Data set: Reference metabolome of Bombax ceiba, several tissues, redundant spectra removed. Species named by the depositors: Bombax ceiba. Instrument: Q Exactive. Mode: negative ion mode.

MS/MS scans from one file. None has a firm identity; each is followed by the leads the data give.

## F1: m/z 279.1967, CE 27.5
strong (>30%): 279.1962 [C17H27O3- (precursor)]
medium (5-30%): 261.1854 223.1336 [C13H19O3-] 195.1385 [C12H19O2-]
weak (<5%): 268.9566 262.1883 256.1323 251.2009 249.0750 228.1360 219.0302 217.1959 [C16H25-] 211.1334 [C12H19O3-] 205.1229 [C13H17O2-] 196.1433 179.1436 [C12H19O-] 97.0646 85.0281 79.9239 79.0308 71.0126 69.0331 59.0125
Best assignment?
Likely the lipid FA 17:3;O (C17H28O3, [M-H]-).

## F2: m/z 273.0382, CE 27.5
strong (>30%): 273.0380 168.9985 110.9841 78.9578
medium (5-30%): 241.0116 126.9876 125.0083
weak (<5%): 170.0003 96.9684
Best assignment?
The ion is C7H14O9P-.

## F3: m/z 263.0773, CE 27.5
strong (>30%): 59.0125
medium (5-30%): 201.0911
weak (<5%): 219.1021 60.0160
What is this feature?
Ion formula probably C10H15O8-.

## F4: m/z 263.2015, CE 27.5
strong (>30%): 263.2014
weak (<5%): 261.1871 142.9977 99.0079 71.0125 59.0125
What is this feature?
Likely formula C17H28O2 ([M-H]-, ion C17H27O2-).

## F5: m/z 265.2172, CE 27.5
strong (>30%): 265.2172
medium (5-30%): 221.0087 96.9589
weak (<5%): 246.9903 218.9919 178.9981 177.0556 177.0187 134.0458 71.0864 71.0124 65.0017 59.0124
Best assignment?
Ion formula probably C17H29O2-.

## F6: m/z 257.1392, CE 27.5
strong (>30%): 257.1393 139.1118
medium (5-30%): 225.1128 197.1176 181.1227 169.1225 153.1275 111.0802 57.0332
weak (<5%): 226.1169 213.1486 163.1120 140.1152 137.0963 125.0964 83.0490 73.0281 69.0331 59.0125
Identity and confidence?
Ion formula probably C13H21O5-. The call may need more than this one scan.

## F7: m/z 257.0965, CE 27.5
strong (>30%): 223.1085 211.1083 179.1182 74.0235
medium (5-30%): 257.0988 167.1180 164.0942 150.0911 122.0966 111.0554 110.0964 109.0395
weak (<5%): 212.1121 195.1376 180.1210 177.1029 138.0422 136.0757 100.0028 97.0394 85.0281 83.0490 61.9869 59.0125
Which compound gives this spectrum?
Mass differences fit H2S to 223.1085. No confident formula. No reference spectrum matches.

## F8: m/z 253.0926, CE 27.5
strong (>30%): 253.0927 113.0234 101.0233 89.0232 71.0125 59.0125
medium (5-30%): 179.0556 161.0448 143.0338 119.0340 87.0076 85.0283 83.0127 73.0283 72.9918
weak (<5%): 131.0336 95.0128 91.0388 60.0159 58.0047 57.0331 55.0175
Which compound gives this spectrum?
Ion formula probably C9H17O8-. The call may need more than this one scan.

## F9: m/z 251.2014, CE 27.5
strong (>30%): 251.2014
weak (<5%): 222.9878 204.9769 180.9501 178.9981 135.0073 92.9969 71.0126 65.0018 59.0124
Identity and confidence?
Likely formula C16H28O2 ([M-H]-, ion C16H27O2-).

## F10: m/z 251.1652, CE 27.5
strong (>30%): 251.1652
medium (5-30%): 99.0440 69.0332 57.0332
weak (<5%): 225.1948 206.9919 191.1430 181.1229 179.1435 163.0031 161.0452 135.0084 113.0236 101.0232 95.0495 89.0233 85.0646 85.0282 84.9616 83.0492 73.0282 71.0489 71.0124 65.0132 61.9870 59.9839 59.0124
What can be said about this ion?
Ion formula probably C15H23O3-. The call may need more than this one scan.

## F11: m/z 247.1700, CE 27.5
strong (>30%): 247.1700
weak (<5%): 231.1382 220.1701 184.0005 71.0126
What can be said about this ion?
The ion is C16H23O2-.

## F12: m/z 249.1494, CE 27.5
strong (>30%): 249.1492 [C15H21O3- (precursor)] 231.1384 [C15H19O2-] 69.0332
medium (5-30%): 221.1543 [C14H21O2-] 205.1593 [C14H21O-] 205.1232 [C13H17O2-] 193.1225 187.1482 59.0124
weak (<5%): 232.1412 206.1632 205.0867 [C12H13O3-] 179.1067 171.1027 [C9H15O3-] 167.1067 159.1168 153.0904 149.1324 134.0728 109.0648 97.0648 95.0490 93.0333 92.9968 83.0487 73.0279 71.0489 57.0331
Identity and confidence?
Ion formula probably C15H21O3-. The call may need more than this one scan.

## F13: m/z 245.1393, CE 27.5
strong (>30%): 245.1393 [C12H21O5- (precursor)] 227.1285 [C12H19O4-]
medium (5-30%): 209.1180 [C12H17O3-] 201.1489 183.1385 [C11H19O2-] 165.1279 [C11H17O-]
weak (<5%): 228.1323 225.1132 207.1032 201.0548 175.0391 174.0308 171.1020 166.1306 155.1430 111.0804 83.0489 83.0125 71.0490 61.9870 59.0123 57.0331
Identity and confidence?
Ion formula probably C12H21O5-. The call may need more than this one scan.
Chance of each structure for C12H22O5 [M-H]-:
3-hydroxydodecanedioic acid, O=C(O)CCCCCCCCC(O)CC(=O)O 41%
something else 59%

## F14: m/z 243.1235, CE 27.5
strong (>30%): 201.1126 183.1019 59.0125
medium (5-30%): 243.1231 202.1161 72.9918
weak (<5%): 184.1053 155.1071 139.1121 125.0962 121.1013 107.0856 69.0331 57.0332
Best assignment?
Mass differences fit C2H2O to 201.1126, C2H4O2 to 183.1019. No confident formula. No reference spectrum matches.

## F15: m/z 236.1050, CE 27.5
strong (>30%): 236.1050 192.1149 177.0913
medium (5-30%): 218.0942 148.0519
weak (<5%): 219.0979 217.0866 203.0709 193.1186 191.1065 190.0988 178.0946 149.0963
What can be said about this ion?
Mass differences fit H2O to 218.0942, CO2 to 192.1149. No confident formula. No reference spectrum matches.
